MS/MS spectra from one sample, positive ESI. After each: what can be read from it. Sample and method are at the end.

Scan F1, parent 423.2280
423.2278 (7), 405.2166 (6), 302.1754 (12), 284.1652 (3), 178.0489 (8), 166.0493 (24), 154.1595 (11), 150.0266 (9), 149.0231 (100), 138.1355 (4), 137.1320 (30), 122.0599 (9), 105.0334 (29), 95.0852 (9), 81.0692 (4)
Ion C25H31N2O4+, likely [M+H]+ of C25H30N2O4; structure open. Class: Benzene and substituted derivatives. RT = 5.2 min.
Annotated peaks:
- 95.0852 C7H11+
- 105.0334 C7H5O+
- 122.0599 C7H8NO+
- 137.1320 C10H17+
- 149.0231 C8H5O3+
- 154.1595 C10H20N+
- 166.0493 C8H8NO3+
- 178.0489 C9H8NO3+
- 302.1754 C18H24NO3+
- 405.2166 C25H29N2O3+ (loss of H2O)
- 423.2278 C25H31N2O4+ (precursor)

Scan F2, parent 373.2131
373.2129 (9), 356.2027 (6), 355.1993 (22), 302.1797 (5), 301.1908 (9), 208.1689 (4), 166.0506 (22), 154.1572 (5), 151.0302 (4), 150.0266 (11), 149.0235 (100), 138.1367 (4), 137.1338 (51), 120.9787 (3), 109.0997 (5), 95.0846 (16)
Ion C21H29N2O4+, likely [M+H]+ of C21H28N2O4; structure open. Class: Benzene and substituted derivatives. A better scan would help confirm this. RT = 4.7 min.
Annotated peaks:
- 95.0846 C7H11+
- 149.0235 C8H5O3+
- 166.0506 C8H8NO3+
- 208.1689 C13H22NO+
- 301.1908 C18H25N2O2+ (loss of C3H4O2)
- 373.2129 C21H29N2O4+ (precursor)

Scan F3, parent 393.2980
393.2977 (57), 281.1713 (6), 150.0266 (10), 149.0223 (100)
Composition C22H42NaO4+; not identified further. A better scan would help confirm this. RT = 9.1 min

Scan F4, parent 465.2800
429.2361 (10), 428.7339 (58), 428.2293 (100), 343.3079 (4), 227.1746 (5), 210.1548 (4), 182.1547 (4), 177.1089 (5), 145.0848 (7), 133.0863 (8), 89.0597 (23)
Low-mass fragments fit 133.0863 C6H13O3+, 89.0597 C4H9O2+. Commonly read as 89.0597 (polyethylene glycol unit), though other structures fit. No formula scored well. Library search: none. RT = 3.8 min

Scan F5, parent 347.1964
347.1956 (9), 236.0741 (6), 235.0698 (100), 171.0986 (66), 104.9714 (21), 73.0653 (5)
Ion formula probably C15H33NaO5P+. RT = 6.3 min.
Annotated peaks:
- 73.0653 C4H9O+
- 104.9714 H3NaO3P+
- 235.0698 C7H17NaO5P+
- 347.1956 C15H33NaO5P+ (precursor)

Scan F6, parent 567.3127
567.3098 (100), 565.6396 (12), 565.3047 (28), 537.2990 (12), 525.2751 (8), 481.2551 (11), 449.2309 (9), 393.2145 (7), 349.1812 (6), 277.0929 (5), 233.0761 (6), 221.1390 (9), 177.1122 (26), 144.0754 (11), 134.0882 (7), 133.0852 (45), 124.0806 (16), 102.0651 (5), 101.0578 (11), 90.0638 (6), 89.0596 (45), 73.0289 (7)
Low-mass fragments fit 89.0596 C4H9O2+, 73.0289 C3H5O2+. Commonly read as 89.0596 (polyethylene glycol unit), though other structures fit. No formula scored well. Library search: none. RT = 4.4 min

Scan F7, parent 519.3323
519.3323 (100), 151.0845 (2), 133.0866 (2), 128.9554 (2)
Ion formula probably C30H47O7+. RT = 7.5 min

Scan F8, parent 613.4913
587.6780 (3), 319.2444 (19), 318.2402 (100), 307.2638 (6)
Tentatively the lipid FA 18:2;O amide (C18H33NO2, [2M+Na]+). This ion alone may not settle the call. RT = 6.6 min.
Annotated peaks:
- 307.2638 C20H35O2+
- 318.2402 C18H33NNaO2+

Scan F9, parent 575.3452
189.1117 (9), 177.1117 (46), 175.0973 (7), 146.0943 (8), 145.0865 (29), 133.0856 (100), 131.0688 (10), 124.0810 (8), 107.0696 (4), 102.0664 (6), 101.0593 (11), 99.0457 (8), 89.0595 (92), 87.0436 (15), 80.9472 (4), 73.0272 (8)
Low-mass fragments fit 133.0856 C6H13O3+, 102.0664 C3H8N3O+, 101.0593 C5H9O2+, 89.0595 C4H9O2+, 87.0436 C4H7O2+. Commonly read as 133.0856 (polyethylene glycol unit), 89.0595 (polyethylene glycol unit), though other structures fit. No formula scored well. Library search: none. RT = 4.0 min

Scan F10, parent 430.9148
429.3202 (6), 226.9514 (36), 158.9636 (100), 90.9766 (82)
Likely salt cluster ion: C6H6O12Na7+. RT = 11.7 min

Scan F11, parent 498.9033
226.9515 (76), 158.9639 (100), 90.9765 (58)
Likely salt cluster ion: C7H3O10F6Na6+. RT = 11.0 min

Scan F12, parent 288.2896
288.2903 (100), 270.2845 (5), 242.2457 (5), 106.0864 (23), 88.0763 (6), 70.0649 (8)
Ion C17H38NO2+, likely [M+H]+ of C17H37NO2; structure open. RT = 5.4 min.
Annotated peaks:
- 70.0649 C4H8N+
- 88.0763 C4H10NO+
- 106.0864 C4H12NO2+
- 288.2903 C17H38NO2+ (precursor)
Candidates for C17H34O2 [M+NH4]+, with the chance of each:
- FA 17:0, CCCCCCCCCCCCCCCCC(=O)O 0.09
- Methyl hexadecanoate, CCCCCCCCCCCCCCCC(=O)OC 0.05
- other 0.86

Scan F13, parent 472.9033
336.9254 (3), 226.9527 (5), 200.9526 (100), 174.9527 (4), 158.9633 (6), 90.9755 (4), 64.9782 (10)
Reads as inorganic or metal-containing ion. RT = 12.2 min

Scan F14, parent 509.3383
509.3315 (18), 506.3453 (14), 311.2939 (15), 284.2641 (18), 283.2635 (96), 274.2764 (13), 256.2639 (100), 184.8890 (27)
Candidate ion formulas, none certain: C31H45N2O4+, score 0.09. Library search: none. RT = 9.3 min

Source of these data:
Source given for the study: Marine Sediment
Instrument: impact
Method: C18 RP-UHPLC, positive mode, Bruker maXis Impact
Material: marine reef sediment
Extract: 50% methanol
Title: SEED Sediment Samples Dec 2018
Repository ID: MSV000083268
